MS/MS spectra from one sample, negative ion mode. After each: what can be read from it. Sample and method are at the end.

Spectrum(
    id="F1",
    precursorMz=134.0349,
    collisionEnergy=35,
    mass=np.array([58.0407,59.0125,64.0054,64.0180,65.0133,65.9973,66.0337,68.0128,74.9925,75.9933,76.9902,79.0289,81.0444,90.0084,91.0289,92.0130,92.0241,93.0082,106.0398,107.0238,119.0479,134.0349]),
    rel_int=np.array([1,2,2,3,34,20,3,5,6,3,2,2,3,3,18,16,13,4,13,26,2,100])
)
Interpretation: Neutral losses: HCN to 107.0238, CO to 106.0398, C2H2O to 92.0241, HNCO to 91.0289. tR 1412 s.

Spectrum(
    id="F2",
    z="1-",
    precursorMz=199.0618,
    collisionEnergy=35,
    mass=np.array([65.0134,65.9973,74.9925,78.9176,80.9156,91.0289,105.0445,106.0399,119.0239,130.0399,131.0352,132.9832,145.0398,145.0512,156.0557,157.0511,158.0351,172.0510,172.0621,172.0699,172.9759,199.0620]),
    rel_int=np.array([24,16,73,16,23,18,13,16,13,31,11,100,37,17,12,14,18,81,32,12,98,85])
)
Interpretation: Neutral losses: HCN to 172.0510, C2H2O to 157.0511, HNCO to 156.0557. tR 1413 s.

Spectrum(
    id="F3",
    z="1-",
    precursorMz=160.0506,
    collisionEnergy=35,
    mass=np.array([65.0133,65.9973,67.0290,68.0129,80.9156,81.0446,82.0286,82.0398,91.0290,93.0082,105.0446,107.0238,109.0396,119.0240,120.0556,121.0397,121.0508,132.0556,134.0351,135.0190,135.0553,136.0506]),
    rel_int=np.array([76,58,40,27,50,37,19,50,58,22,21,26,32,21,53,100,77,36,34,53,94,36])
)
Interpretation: Best ion formula, uncertain: C8H6N3O-. Another ion of the same compound would help confirm this. tR 1415 s.

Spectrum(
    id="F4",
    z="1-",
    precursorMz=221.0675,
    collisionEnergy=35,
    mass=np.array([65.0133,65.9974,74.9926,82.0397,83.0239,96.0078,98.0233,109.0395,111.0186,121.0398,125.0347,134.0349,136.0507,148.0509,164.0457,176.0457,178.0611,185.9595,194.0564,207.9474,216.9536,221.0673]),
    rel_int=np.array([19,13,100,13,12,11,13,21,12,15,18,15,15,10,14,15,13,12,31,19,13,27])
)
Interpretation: Neutral losses: HCN to 194.0564, CH3NO to 176.0457. tR 1416 s.

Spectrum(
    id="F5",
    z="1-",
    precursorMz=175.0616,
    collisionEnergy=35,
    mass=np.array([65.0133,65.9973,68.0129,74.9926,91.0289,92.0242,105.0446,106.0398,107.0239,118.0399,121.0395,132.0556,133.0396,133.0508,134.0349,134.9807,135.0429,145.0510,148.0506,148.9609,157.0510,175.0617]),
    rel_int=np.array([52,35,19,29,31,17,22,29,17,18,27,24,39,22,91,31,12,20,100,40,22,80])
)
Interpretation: Best ion formula, uncertain: C7H11O5-. This scan alone may not settle the call. Much of the strong signal is not assigned to this ion. tR 1417 s.

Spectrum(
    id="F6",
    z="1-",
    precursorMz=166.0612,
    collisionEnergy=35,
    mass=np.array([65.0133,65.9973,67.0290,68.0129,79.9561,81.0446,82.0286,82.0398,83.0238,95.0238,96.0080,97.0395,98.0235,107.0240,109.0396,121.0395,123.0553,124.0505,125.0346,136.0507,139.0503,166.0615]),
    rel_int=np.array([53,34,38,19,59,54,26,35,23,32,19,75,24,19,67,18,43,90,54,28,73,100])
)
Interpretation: Neutral losses: HCN to 139.0503, CH2O to 136.0507, C2H2O to 124.0505, HNCO to 123.0553. tR 1418 s.

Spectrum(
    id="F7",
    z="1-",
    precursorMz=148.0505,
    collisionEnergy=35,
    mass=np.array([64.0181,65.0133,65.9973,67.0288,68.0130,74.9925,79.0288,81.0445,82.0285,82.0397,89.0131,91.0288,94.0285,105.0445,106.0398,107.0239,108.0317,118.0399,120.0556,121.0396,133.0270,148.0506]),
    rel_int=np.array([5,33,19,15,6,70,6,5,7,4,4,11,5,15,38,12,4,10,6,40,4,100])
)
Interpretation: Best ion formula, uncertain: C7H6N3O-. The call may need more than this one scan. tR 1418 s.

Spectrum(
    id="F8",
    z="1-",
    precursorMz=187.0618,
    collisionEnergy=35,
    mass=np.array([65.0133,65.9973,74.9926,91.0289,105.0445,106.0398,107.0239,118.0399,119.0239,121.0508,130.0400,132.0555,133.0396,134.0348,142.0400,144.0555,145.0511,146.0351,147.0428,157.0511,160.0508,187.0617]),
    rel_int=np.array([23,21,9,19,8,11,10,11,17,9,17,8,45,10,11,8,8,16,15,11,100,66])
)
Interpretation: Neutral losses: HCN to 160.0508, CH2O to 157.0511, CH3NO to 142.0400. tR 1419 s.

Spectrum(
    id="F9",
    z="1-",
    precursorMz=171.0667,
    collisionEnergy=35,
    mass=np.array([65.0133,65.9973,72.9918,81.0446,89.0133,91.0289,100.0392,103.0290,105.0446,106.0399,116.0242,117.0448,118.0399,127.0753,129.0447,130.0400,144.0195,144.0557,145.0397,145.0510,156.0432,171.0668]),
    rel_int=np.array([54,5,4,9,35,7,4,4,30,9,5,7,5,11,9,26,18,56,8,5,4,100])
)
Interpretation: Best ion formula, uncertain: C9H7N4-. The call may need more than this one scan. tR 1420 s.

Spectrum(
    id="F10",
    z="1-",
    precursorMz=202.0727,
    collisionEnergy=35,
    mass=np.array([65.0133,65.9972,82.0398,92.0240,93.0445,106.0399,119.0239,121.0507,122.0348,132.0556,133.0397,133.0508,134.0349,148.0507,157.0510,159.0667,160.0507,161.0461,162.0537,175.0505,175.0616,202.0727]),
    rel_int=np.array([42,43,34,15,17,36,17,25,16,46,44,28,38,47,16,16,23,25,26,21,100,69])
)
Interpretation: Neutral losses: HCN to 175.0616, HNCO to 159.0667, CH3NO to 157.0510. tR 1421 s.

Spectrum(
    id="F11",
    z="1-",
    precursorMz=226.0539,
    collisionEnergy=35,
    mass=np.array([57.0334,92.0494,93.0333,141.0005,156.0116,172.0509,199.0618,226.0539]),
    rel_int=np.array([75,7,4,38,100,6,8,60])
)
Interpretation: Best ion formula, uncertain: C10H12NO3S-. The call may need more than this one scan. tR 1424 s.

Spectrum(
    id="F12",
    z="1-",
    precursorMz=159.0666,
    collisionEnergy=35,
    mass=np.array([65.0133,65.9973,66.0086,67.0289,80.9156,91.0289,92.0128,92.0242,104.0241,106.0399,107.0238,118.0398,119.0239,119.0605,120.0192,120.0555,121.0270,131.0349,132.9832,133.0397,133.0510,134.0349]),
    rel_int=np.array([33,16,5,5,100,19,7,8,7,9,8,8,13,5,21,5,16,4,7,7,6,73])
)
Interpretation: Best ion formula, uncertain: C8H7N4-. The call may need more than this one scan. Much of the strong signal is not assigned to this ion. tR 1428 s.

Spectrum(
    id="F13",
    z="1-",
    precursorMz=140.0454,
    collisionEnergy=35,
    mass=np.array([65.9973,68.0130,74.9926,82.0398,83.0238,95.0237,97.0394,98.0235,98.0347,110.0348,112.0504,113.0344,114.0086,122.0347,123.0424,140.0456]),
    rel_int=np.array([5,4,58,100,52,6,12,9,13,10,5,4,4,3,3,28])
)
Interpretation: Neutral losses: C2H2O to 98.0347, HNCO to 97.0394. tR 1428 s.

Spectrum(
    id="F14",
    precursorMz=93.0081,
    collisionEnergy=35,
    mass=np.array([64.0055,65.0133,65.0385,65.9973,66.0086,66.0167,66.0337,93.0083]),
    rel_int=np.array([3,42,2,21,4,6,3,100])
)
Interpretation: Neutral losses: HCN to 65.9973, CO to 65.0133. tR 1429 s.

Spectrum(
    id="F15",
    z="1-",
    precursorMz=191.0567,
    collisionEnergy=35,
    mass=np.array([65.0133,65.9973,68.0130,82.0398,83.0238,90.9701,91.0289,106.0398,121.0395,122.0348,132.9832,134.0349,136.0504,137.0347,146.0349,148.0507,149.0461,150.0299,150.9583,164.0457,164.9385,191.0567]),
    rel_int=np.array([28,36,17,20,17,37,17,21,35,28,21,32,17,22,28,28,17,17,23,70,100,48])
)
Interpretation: Best ion formula, uncertain: C8H7N4O2-. Another ion of the same compound would help confirm this. The spectrum may be mixed. tR 1430 s.

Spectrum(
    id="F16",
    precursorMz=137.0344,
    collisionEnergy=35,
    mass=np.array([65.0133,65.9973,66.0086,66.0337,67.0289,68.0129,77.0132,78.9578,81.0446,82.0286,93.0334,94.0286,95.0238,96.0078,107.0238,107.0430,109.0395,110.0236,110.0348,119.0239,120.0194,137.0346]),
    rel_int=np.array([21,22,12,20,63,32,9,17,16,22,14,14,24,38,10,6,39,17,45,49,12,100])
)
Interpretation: Possibly a dimer of the ion at 68.0129. Neutral losses: H2O to 119.0239, HCN to 110.0236, CO to 109.0395, C2H2O to 95.0238. tR 1431 s.

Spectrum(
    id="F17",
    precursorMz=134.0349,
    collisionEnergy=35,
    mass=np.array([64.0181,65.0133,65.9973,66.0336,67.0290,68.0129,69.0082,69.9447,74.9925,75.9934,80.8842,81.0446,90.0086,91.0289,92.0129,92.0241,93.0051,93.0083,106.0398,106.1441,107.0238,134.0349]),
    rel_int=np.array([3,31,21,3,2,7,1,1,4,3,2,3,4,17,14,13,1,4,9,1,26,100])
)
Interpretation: Neutral losses: HCN to 107.0238, CO to 106.0398, C2H2O to 92.0241, HNCO to 91.0289. tR 1435 s.

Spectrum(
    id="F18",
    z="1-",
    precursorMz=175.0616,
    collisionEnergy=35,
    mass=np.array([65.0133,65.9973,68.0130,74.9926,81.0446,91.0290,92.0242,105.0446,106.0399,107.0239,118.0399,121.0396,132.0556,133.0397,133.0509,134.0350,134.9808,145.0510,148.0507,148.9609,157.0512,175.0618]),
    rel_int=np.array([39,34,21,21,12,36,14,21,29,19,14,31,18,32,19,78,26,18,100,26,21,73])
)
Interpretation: Best ion formula, uncertain: C7H11O5-. Much of the strong signal is not assigned to this ion. tR 1440 s.

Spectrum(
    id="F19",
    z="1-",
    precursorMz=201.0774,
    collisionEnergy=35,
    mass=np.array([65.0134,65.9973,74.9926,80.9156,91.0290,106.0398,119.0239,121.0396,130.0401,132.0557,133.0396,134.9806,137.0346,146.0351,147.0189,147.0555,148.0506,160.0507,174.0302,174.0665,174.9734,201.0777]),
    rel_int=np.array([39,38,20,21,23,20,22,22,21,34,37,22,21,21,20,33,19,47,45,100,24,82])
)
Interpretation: Neutral losses: HCN to 174.0665. tR 1440 s.

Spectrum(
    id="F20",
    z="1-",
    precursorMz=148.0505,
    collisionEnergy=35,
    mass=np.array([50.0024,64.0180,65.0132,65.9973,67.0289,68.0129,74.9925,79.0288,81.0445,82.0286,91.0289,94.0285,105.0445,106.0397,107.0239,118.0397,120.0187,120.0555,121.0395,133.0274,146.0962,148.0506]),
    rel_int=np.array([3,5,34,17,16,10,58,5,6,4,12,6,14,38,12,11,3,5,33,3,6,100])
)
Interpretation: Best ion formula, uncertain: C7H6N3O-. The call may need more than this one scan. tR 1441 s.

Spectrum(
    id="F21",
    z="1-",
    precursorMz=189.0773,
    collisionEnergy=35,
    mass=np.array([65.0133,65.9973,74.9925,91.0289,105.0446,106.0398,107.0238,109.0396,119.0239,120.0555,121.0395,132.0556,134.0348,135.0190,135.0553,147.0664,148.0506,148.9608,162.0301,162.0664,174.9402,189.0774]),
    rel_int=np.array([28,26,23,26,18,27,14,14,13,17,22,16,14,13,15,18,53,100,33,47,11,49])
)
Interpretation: Best ion formula, uncertain: C9H9N4O-. Another ion of the same compound would help confirm this. tR 1441 s.

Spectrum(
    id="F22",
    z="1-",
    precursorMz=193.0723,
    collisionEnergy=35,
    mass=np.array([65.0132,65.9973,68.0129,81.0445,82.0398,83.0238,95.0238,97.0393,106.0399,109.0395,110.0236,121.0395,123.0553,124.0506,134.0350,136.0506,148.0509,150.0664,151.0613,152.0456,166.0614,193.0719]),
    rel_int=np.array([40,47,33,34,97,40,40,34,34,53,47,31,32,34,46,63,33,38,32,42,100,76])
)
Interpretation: Best ion formula, uncertain: C7H13O6-. Another ion of the same compound would help confirm this. tR 1441 s.

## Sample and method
Mass spectrometer: Q Exactive
Study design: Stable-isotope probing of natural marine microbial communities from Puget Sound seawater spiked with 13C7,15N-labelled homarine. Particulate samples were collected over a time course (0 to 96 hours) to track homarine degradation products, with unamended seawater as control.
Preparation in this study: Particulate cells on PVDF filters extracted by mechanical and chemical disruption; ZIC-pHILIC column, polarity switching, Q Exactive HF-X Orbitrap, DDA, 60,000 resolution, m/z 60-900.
Sample: run type: pooled QC; method: HILIC negative mode DDA; chromatography: HILIC; SeQuant ZIC- pHILIC (150 x 2.1mm,5um)
Study: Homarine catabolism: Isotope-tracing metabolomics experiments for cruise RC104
